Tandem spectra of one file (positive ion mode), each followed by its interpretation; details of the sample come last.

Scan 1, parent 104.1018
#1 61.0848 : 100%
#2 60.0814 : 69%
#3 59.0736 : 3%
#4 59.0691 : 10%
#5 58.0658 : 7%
No confident formula. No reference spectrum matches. Elutes at 2.0 min.

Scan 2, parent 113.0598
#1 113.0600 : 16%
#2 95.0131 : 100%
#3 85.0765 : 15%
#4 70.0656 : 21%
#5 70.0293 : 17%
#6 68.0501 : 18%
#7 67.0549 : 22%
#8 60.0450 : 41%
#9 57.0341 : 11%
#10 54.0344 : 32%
Precursor loses CH2O2 to 67.0549. Small ions: 70.0293 C3H4NO+, 68.0501 C4H6N+, 67.0549 C5H7+, 57.0341 C3H5O+, 54.0344 C3H4N+. No confident formula. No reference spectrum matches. Elutes at 2.0 min.

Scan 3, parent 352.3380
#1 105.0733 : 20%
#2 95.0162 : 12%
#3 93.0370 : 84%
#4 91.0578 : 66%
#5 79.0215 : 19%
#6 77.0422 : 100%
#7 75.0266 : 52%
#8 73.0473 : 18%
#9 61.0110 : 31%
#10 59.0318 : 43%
No confident formula. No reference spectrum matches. Elutes at 2.0 min.

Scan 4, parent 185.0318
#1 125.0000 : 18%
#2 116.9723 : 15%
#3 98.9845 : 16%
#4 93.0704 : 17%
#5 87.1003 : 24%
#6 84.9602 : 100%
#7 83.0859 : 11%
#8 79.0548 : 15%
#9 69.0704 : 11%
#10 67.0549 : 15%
Ion formula probably C5H10KN2O3+. This ion alone may not settle the call. Some main peaks are unassigned, so the spectrum may be mixed. Elutes at 2.0 min.

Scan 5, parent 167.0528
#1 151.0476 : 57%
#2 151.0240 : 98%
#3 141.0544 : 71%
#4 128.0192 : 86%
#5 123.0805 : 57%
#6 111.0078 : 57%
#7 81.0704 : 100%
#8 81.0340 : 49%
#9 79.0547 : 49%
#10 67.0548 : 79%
Small ions: 81.0704 C6H9+, 81.0340 C5H5O+, 79.0547 C6H7+, 67.0548 C5H7+. No confident formula. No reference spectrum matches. Elutes at 2.0 min.

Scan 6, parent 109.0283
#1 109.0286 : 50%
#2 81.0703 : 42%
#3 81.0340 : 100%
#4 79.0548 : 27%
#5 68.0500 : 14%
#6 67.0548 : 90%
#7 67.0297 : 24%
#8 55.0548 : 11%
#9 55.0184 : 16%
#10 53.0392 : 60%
Composition C6H5O2+; not identified further. Elutes at 2.0 min.

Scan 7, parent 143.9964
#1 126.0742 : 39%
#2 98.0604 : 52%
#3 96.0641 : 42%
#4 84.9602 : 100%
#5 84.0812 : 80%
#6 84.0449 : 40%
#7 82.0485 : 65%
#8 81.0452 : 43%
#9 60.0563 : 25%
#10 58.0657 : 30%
Reads as inorganic or metal-containing ion. A better scan would help confirm this. Estimated probability 0.78. Elutes at 2.1 min.

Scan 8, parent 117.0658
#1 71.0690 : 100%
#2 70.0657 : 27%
Ion formula probably C4H9N2O2+. A better scan would help confirm this. Some main peaks are unassigned, so the spectrum may be mixed. Elutes at 2.1 min.

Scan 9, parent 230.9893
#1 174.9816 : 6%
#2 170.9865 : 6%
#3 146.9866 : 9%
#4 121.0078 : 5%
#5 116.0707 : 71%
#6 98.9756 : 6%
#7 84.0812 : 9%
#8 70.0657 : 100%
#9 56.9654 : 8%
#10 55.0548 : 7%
No confident formula. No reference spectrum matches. Elutes at 2.1 min.

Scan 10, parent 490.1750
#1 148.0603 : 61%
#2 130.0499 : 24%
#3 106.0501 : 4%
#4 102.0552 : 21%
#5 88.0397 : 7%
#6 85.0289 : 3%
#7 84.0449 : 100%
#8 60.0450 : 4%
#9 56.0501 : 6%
Small ions: 130.0499 C5H8NO3+, 102.0552 C4H8NO2+, 88.0397 C3H6NO2+, 84.0449 C4H6NO+, 56.0501 C3H6N+. Possible markers: 84.0449 (glutamate or glutamine fragment). Tentative formulas, best first: C17H32NO15+ 0.85; C30H24N3O4+ 0.12. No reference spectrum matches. Elutes at 2.1 min.

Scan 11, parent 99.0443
#1 99.0444 : 100% C5H7O2+ precursor
#2 82.0292 : 29%
#3 81.0340 : 11% C5H5O+
#4 72.0449 : 28%
#5 71.0609 : 39%
#6 71.0497 : 57% C4H7O+
#7 69.0340 : 27% C4H5O+
#8 57.0340 : 8% C3H5O+
#9 54.0344 : 18%
#10 53.0392 : 29% C4H5+
Likely formula C5H6O2 ([M+H]+, ion C5H7O2+). Estimated probability 0.84. Elutes at 2.1 min.
Candidates, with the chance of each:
  0.12 Levulinic acid, CC(=O)CCC(=O)O as [M+H-H2O]+
  0.05 3-methylidene-1,4-dioxine, C=C1COC=CO1 as [M+H]+
  0.04 CC1C=CC(=O)O1 as [M+H]+
  0.04 alpha-Angelica lactone, CC1=CCC(=O)O1 as [M+H]+
  0.75 other

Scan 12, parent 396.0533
#1 396.0543 : 39% C12H23KNO7S2+ precursor
#2 275.9922 : 44% C11H11KNOS2+
#3 234.0015 : 100%
#4 200.0138 : 16% C6H11KNO2S+
#5 173.9605 : 7%
#6 144.9580 : 14%
#7 132.9581 : 10%
#8 131.9503 : 19%
#9 72.9376 : 8%
#10 55.9350 : 16%
Likely formula C12H23NO7S2 ([M+K]+, ion C12H23KNO7S2+). Class: Organooxygen compounds. This ion alone may not settle the call. Estimated probability 0.89. Elutes at 2.1 min.

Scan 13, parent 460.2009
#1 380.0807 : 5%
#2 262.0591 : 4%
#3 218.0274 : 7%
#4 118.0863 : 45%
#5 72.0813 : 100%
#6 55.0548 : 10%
Small ions: 118.0863 C5H12NO2+, 72.0813 C4H10N+, 55.0548 C4H7+. No confident formula. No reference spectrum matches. Elutes at 2.2 min.

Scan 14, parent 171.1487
#1 171.1489 : 76% C9H19N2O+ precursor
#2 157.0129 : 6%
#3 125.0709 : 8%
#4 111.0078 : 6%
#5 96.0685 : 14%
#6 89.0713 : 47% C3H9N2O+
#7 83.0860 : 20% C6H11+
#8 72.0449 : 100% C3H6NO+
#9 55.0548 : 30% C4H7+
#10 55.0184 : 6% C3H3O+
Likely formula C9H18N2O ([M+H]+, ion C9H19N2O+). Estimated probability 0.83. Elutes at 2.2 min.
Candidates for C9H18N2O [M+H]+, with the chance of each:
  0.35 3-Cyclohexyl-1,1-dimethylurea, CN(C)C(=O)NC1CCCCC1
  0.65 other

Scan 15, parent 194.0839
#1 180.0687 : 16% C6H14NO3S+
#2 162.0581 : 100% C6H12NO2S+
#3 135.0439 : 37%
#4 107.0494 : 20% C7H7O+
#5 100.0759 : 8% C5H10NO+
#6 84.0812 : 8% C5H10N+
#7 82.0656 : 28% C5H8N+
#8 81.0010 : 91% CH5O2S+
#9 62.9905 : 30% CH3OS+
#10 55.0548 : 26% C4H7+
Likely formula C7H15NO3S ([M+H]+, ion C7H16NO3S+). Estimated probability 0.84. Elutes at 2.2 min.

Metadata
Organism: Arabidopsis thaliana
Mass spectrometer: Q Exactive
Preparation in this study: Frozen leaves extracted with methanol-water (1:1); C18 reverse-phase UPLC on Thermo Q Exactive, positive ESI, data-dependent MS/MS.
Run details: time: 1 h after wounding; setting: ambient light; treatment: wounding; material: leaves; genotype: wild type (Col); method: C18 reverse phase, positive ESI, Q Exactive; extract: methanol-water (1:1)
Title: Athaliana WT mutant 0-6h positive mode
